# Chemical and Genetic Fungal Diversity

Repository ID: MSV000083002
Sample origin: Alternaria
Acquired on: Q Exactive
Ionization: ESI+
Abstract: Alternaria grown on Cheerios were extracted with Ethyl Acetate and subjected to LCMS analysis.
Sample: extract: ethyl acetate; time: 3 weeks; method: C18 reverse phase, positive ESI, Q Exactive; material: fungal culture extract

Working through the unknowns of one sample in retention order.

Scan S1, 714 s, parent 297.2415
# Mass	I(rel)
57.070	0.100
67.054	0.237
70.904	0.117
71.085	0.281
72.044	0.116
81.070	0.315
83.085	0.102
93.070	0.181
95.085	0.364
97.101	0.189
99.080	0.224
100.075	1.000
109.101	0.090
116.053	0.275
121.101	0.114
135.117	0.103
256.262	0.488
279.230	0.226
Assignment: Likely formula C18H32O3 ([M+H]+, ion C18H33O3+).

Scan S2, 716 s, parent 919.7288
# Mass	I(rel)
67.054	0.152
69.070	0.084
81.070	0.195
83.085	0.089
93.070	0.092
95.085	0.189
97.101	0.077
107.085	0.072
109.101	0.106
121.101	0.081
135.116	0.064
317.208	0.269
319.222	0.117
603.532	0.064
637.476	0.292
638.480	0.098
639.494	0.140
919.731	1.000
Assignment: Likely formula C57H100O7 ([M+Na]+, ion C57H100NaO7+). Estimated probability 0.75.
Fragment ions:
- 67.054 C5H7+
- 69.070 C5H9+
- 81.070 C6H9+
- 83.085 C6H11+
- 93.070 C7H9+
- 95.085 C7H11+
- 97.101 C7H13+
- 107.085 C8H11+
- 109.101 C8H13+
- 121.101 C9H13+
- 135.116 C10H15+
- 317.208 C18H30NaO3+
- 319.222 C18H32NaO3+
- 637.476 C39H66NaO5+
- 639.494 C39H68NaO5+
- 919.731 C57H100NaO7+ precursor

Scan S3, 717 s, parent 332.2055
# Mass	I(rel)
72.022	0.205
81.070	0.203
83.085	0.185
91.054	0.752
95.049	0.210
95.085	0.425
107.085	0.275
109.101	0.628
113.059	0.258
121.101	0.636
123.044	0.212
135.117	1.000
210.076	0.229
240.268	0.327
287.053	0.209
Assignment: Best ion formula, uncertain: C16H30NO6+. Estimated probability 0.81.
Fragment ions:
- 81.070 C6H9+
- 83.085 C6H11+
- 91.054 C7H7+
- 95.049 C6H7O+
- 95.085 C7H11+
- 107.085 C8H11+
- 109.101 C8H13+
- 113.059 C6H9O2+
- 121.101 C9H13+
- 123.044 C7H7O2+
- 135.117 C10H15+

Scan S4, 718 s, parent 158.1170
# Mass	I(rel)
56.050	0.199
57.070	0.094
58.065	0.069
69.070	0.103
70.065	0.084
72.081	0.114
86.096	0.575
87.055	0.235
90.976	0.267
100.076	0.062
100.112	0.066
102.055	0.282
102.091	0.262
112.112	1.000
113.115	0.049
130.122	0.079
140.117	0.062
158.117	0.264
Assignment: Likely formula C8H15NO2 ([M+H]+, ion C8H16NO2+). Estimated probability 0.87.
Fragment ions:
- 56.050 C3H6N+
- 57.070 C4H9+
- 58.065 C3H8N+
- 69.070 C5H9+
- 70.065 C4H8N+
- 72.081 C4H10N+
- 86.096 C5H12N+
- 100.076 C5H10NO+
- 100.112 C6H14N+
- 102.055 C4H8NO2+
- 102.091 C5H12NO+
- 112.112 C7H14N+
- 130.122 C7H16NO+
- 158.117 C8H16NO2+ precursor
Ranked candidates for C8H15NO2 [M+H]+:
- 2-(ethenylamino)-4-methylpentanoic acid, C=CNC(CC(C)C)C(=O)O 0.13
- 2-methyl-4-(2-methylpropyl)-1,3-oxazolidin-5-one, CC(C)CC1NC(C)OC1=O 0.12
- not listed 0.75

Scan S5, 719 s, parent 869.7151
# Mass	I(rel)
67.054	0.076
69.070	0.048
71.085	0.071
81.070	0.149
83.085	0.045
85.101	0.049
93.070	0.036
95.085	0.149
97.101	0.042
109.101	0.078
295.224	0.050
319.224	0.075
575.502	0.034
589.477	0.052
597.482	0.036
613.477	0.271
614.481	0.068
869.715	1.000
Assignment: Best ion formula, uncertain: C53H98NaO7+.
Fragment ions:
- 67.054 C5H7+
- 69.070 C5H9+
- 71.085 C5H11+
- 81.070 C6H9+
- 83.085 C6H11+
- 85.101 C6H13+
- 93.070 C7H9+
- 95.085 C7H11+
- 97.101 C7H13+
- 109.101 C8H13+
- 295.224 C16H32NaO3+
- 319.224 C18H32NaO3+
- 575.502 C37H67O4+
- 589.477 C35H66NaO5+
- 613.477 C37H66NaO5+
- 869.715 C53H98NaO7+ precursor

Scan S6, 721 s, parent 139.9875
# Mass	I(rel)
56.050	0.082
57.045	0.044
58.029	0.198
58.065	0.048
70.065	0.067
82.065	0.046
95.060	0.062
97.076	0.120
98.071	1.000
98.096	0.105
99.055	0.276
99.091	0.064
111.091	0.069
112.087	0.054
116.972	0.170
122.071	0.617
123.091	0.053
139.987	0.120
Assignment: Reads as inorganic or metal-containing ion. This scan alone may not settle the call. Estimated probability 0.77.

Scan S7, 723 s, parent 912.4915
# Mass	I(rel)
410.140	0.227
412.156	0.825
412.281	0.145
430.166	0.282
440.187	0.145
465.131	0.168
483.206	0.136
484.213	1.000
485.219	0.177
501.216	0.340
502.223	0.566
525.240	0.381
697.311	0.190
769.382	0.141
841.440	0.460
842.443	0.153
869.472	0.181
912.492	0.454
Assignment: No confident match or formula.

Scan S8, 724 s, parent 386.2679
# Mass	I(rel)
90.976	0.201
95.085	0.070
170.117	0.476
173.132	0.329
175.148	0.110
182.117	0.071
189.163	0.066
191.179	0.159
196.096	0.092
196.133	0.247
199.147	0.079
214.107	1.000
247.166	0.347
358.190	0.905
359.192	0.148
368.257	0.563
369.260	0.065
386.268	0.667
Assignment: Likely formula C24H35NO3 ([M+H]+, ion C24H36NO3+).
